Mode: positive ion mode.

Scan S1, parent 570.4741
{83.0857, 57} (C6H11+), {85.1013, 27}, {89.0598, 112}, {90.0550, 999} (C3H8NO2+), {95.0856, 34}, {97.1013, 61} (C7H13+), {107.0855, 30}, {121.1012, 54} (C9H13+), {123.1170, 28}, {133.0859, 90}, {135.1169, 43} (C10H15+), {205.1950, 40} (C15H25+), {223.2058, 42} (C15H27O+), {252.2325, 37}, {280.2271, 36}, {311.2941, 38}, {312.2533, 379} (C18H34NO3+), {330.2633, 78} (C18H36NO4+)
Call: C33H64NO6+; most likely C33H63NO6 as [M+H]+. No structure assigned. Class: Carboxylic acids and derivatives. tR 661 s.
Chance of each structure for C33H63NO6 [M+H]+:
- COC(=O)CNC(=O)CC(CCCCCCCCCC(C)C)OC(=O)CC(O)CCCCCCCCCC(C)C (in silico) (14%)
- CC(C)CCCCCCCCCCC(CC(=O)NCC(=O)O)OC(=O)CC(O)CCCCCCCCCC(C)C (in silico) (3%)
- something else (83%)

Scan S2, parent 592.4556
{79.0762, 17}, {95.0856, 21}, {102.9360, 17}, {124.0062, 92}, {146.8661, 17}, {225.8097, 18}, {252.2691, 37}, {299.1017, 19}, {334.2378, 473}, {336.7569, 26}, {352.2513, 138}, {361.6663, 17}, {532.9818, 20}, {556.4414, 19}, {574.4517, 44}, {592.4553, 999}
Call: The ion is C33H63NNaO6+. Another ion of the same compound would help confirm this. tR 634 s.

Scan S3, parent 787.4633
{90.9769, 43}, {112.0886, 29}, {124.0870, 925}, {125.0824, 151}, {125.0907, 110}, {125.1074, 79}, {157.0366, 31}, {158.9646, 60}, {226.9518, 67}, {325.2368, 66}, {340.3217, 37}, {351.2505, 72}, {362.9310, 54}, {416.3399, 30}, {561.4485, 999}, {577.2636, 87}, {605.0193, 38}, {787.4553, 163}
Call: Formula: undetermined. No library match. tR 785 s.

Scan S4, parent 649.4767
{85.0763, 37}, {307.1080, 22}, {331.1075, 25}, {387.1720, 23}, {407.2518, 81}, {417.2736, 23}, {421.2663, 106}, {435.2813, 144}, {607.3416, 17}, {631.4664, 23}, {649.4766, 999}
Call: C35H66N2NaO7+; most likely C35H66N2O7 as [M+Na]+. No structure assigned. tR 663 s.

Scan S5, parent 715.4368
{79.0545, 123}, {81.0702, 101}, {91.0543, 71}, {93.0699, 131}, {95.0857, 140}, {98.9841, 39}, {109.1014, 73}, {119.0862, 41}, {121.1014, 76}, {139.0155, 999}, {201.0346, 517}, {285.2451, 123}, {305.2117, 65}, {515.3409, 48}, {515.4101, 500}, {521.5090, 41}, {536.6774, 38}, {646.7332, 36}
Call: Formula: undetermined. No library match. tR 651 s.

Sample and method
Acquired on: Q Exactive
Study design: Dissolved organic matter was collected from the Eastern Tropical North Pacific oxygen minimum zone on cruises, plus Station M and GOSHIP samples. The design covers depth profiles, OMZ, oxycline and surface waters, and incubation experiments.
Run type: blank
Method: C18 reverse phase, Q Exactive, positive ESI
Dataset: Lab ETNP 2017 and 2018
Keywords: DOM, marine metabolomes
MassIVE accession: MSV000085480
